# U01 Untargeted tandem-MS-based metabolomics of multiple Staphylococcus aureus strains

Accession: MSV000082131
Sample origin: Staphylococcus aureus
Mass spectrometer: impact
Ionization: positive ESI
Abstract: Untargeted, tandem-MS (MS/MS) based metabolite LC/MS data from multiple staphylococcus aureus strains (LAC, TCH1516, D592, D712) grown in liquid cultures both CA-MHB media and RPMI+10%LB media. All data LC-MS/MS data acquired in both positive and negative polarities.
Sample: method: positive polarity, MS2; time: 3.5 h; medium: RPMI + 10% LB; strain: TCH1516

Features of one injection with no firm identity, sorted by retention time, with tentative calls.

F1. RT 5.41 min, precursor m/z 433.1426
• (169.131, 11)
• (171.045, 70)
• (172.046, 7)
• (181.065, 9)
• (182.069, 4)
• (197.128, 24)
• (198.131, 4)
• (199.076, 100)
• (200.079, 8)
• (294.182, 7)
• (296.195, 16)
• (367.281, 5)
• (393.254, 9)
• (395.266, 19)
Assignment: Tentatively CCOc1ccc2ccccc2c1C(=O)NC(C(=O)O)C1NC(C(=O)O)C(C)(C)S1 (C21H24N2O6S, [M+H]+). Confidence 0.51.
Annotated peaks: 171.045 C11H7O2+ | 197.128 C10H17N2O2+
Possible structures for C21H24N2O6S [M+H]+ (probability): CCOc1ccc2ccccc2c1C(=O)NC(C(=O)O)C1NC(C(=O)O)C(C)(C)S1 51% | something else 49%

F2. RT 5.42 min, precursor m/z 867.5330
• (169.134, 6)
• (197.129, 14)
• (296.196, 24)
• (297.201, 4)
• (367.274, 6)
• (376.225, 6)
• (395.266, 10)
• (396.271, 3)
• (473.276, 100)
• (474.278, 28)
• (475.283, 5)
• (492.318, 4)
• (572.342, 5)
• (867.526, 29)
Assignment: Likely formula C45H70N8O9 ([M+H]+, ion C45H71N8O9+). Confidence 0.81.
Annotated peaks: 169.134 C9H17N2O+ | 197.129 C10H17N2O2+ | 296.196 C15H26N3O3+ | 367.274 C24H35N2O+ | 867.526 C45H71N8O9+ (precursor)

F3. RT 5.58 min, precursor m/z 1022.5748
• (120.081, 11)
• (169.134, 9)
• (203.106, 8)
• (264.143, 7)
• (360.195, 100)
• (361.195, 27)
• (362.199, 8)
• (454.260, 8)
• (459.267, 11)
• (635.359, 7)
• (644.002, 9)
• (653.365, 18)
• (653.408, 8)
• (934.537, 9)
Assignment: Fragments with one fitting formula: 169.134 C9H17N2O+, 120.081 C8H10N+.

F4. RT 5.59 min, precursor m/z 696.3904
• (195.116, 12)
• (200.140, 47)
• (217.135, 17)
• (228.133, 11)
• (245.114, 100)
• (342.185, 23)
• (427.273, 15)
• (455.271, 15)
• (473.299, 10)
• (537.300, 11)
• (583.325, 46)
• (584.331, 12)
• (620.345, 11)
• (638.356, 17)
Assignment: Unknown.

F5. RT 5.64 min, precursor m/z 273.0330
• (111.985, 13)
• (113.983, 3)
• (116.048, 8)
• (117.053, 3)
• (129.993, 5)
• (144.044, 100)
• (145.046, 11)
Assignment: [M+H]+ of C13H8N2O3S, probably Indolokine A5, O=C(O)c1csc(C(=O)c2c[nH]c3ccccc23)n1. Likely class: Indoles and derivatives. Confidence 0.74.
Annotated peaks: 111.985 C4H2NOS+ | 116.048 C8H6N+ (piece *c1c[nH]c2ccccc12) | 144.044 C9H6NO+ (piece *C(=O)c1c[nH]c2ccccc12)
Possible structures for C13H8N2O3S [M+H]+ (probability): Indolokine A5, O=C(O)c1csc(C(=O)c2c[nH]c3ccccc23)n1 74% | 1H-indole-3-carbonyl 1,3-thiazole-4-carboxylate, O=C(OC(=O)c1c[nH]c2ccccc12)c1cscn1 3% | something else 23%

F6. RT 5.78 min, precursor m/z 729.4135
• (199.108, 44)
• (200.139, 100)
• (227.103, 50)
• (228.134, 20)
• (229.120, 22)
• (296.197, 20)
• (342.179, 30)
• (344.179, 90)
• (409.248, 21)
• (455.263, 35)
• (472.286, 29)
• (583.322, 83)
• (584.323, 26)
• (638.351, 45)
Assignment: Neutral losses: C3H9NO2 to 638.351.

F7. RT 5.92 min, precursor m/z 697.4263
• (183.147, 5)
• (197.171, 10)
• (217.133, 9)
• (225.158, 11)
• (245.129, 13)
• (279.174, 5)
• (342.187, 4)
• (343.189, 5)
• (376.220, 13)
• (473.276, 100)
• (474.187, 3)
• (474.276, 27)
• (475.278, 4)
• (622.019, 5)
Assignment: Likely formula C37H56N6O7 ([M+H]+, ion C37H57N6O7+). Likely class: Polypeptides. Confidence 0.90.
Annotated peaks: 217.133 C13H17N2O+ | 225.158 C12H21N2O2+ | 245.129 C14H17N2O2+ | 279.174 C20H23O+ | 342.187 C24H24NO+

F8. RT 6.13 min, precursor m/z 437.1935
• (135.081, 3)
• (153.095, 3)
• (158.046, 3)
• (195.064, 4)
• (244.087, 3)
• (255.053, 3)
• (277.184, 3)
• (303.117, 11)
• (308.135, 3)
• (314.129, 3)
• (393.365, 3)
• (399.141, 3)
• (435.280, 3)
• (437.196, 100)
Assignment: The ion is C24H30NaO6+. This scan alone may not settle the call.
